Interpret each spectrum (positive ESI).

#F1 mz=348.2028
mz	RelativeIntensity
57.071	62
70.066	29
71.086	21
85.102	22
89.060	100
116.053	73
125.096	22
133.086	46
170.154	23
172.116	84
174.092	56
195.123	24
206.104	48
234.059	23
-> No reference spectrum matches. No formula scored well. Low-mass fragments fit 89.060 C4H9O2+, 85.102 C6H13+, 71.086 C5H11+, 70.066 C4H8N+, 57.071 C4H9+. tR 33.0 min.

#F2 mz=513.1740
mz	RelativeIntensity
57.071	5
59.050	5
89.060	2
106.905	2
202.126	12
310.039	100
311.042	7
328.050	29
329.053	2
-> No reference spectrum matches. No formula scored well. Low-mass fragments fit 59.050 C3H7O+, 57.071 C4H9+. tR 33.0 min.

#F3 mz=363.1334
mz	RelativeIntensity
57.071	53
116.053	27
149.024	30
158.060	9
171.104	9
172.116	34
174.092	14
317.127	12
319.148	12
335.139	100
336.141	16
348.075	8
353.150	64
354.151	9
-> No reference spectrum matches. No formula scored well. Precursor loses CO to 335.139. Low-mass fragments fit 57.071 C4H9+. tR 33.0 min.

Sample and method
Source given for the study: environmental samples
Material: fracking fluid
Method: amino acid targeted analysis
Dataset: MetFish: A Metabolomics Platform for Studying Microbial Communities in Chemically Extreme Environments
